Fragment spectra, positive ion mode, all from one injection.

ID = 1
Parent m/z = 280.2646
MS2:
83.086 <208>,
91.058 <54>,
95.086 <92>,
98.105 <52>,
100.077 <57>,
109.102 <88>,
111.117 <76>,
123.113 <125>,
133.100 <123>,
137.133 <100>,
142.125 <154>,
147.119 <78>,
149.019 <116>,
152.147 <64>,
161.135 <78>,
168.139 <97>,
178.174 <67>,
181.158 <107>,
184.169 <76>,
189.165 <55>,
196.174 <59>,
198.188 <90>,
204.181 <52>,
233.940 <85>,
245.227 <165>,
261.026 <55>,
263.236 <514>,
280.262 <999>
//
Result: Fragments: 263.236 C18H31O+, 83.086 C6H11+. Tentatively the lipid FA 18:2 amide (C18H33NO, [M+H]+). Estimated probability 0.58. Retention 5.8 min.

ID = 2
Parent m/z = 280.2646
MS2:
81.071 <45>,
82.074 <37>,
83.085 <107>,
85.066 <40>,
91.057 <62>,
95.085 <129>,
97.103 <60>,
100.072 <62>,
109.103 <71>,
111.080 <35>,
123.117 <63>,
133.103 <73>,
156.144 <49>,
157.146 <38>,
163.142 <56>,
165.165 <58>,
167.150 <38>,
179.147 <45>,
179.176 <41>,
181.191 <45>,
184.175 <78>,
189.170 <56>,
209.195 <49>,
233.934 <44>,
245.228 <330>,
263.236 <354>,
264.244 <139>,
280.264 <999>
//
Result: Tentatively the lipid FA 18:2 amide (C18H33NO, [M+H]+). Estimated probability 0.58. Retention 5.8 min.

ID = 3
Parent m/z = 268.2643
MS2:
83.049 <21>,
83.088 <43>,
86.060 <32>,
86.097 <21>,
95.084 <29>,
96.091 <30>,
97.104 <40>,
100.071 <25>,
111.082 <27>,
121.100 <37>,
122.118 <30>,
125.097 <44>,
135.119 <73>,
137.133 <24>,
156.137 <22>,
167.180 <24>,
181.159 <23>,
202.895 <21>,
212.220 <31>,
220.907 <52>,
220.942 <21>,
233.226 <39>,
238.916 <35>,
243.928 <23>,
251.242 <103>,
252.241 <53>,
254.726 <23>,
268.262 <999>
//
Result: Tentative composition C17H34NO+. Retention 5.8 min.

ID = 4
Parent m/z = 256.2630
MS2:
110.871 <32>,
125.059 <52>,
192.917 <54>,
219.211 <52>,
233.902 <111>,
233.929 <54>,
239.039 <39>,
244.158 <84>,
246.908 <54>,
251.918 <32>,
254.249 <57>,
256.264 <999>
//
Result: Tentative composition C16H34NO+. Retention 6.0 min.

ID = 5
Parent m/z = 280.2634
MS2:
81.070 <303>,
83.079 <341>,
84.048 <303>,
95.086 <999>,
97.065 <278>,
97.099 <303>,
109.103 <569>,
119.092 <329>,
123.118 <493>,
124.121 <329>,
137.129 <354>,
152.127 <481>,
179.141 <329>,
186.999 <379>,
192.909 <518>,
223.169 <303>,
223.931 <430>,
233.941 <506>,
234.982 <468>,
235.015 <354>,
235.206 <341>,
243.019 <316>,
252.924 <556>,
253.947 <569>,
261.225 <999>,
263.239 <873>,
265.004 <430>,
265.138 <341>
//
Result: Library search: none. Formula candidates: C18H34NO+ (score 0.27, explains 23%). Precursor loses C2H7N to 235.206. Small ions: 123.118 C9H15+, 95.086 C7H11+, 81.070 C6H9+. Retention 6.0 min.

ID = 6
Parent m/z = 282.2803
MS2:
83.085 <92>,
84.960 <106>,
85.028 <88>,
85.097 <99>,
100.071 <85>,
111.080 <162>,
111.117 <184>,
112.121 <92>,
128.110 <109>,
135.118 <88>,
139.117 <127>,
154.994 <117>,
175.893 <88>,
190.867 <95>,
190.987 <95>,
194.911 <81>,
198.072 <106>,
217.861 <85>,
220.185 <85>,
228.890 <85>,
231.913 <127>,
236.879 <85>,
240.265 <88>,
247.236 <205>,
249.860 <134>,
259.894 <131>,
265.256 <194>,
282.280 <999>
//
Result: Tentative composition C18H36NO+. Retention 6.4 min.

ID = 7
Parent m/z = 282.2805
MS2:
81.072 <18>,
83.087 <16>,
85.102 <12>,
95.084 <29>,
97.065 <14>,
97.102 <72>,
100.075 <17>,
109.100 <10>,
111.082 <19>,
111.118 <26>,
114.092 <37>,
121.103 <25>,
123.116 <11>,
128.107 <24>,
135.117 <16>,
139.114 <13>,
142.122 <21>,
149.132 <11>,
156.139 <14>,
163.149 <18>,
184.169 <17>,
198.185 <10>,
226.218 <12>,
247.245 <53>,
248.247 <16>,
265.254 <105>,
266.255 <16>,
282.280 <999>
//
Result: Main product ions: 265.254 C18H33O+, 142.122 C8H16NO+, 128.107 C7H14NO+, 114.092 C6H12NO+, 111.118 C8H15+, 97.102 C7H13+. Tentatively the lipid FA 18:1 amide (C18H35NO, [M+H]+). Estimated probability 0.54. Retention 6.4 min.

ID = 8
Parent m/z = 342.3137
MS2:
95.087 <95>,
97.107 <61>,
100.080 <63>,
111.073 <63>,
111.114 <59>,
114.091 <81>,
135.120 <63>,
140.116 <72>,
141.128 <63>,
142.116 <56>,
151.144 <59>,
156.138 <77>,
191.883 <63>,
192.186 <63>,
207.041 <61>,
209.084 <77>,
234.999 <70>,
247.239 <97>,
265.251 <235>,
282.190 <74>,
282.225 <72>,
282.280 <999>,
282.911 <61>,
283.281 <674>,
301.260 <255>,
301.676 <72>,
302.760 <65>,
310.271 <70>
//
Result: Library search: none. No confident formula. Small ions: 141.128 C9H17O+, 95.087 C7H11+. Retention 6.5 min.

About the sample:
Sample origin: Mus musculus
Mass spectrometer: Bruker impact HD (Q-TOF)
Preparation in this study: Tissue and biofluid extracts analysed by LC-MS/MS on a Bruker impact HD Q-TOF.
Material: serum
Treatment: poly(I:C) (maternal immune stimulation)
Time: embryonic day 17.5
Title: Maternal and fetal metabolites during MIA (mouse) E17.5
